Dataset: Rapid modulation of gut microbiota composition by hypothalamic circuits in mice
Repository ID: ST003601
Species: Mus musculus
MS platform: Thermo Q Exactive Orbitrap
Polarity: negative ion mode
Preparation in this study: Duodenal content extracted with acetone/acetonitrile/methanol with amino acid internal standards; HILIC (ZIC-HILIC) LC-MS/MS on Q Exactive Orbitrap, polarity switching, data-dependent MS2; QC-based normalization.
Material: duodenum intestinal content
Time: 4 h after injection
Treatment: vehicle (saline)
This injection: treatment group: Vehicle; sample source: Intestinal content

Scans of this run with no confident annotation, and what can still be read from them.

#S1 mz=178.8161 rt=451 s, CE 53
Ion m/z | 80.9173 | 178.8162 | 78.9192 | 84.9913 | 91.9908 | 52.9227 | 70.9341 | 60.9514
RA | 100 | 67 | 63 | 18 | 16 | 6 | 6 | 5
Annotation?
Likely inorganic or metal-containing ion. (p = 0.80)

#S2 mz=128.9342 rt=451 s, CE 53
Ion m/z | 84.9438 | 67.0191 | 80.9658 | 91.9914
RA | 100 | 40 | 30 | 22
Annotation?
Likely inorganic or metal-containing ion. This scan alone may not settle the call. (p = 0.78) The spectrum may be mixed.

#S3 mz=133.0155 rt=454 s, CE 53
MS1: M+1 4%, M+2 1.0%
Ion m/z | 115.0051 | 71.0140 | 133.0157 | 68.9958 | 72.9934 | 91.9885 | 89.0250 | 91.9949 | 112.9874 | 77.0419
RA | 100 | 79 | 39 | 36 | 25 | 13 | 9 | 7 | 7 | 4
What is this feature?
Ion formula probably C5HN4O-. This scan alone may not settle the call.

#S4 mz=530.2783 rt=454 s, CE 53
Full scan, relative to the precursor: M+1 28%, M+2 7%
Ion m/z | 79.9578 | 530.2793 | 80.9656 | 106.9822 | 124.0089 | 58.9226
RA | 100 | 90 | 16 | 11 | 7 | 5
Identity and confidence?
C26H44NO8S-; most likely C26H45NO8S as [M-H]-. No structure assigned. Class: Steroids and steroid derivatives. (p = 0.83).
Assigned peaks: 80.9656 = HO3S-; 530.2793 = precursor

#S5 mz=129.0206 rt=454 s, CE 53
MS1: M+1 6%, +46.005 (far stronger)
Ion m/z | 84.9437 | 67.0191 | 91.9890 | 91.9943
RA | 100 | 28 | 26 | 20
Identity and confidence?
Likely inorganic or metal-containing ion. This scan alone may not settle the call. (p = 0.78)

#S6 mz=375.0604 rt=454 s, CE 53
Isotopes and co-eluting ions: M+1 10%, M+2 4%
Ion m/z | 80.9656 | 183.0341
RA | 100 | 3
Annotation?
Ion formula probably C11H19O12S-. This scan alone may not settle the call. (p = 0.69).
Assigned peaks: 80.9656 = HO3S-

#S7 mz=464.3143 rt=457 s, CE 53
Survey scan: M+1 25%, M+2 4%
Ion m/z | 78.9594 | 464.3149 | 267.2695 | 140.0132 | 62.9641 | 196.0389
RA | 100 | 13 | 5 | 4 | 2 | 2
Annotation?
C23H47NO6P-; most likely C23H48NO6P as [M-H]-. No structure assigned. (p = 0.99).
Assigned peaks: 78.9594 = O3P-; 267.2695 = C18H35O-; 464.3149 = precursor

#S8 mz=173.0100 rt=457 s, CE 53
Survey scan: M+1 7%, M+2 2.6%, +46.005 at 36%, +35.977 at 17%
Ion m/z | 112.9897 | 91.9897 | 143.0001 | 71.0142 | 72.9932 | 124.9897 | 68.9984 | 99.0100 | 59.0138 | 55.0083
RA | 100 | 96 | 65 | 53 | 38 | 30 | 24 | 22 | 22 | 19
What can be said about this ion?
The ion is C6H5O6-.
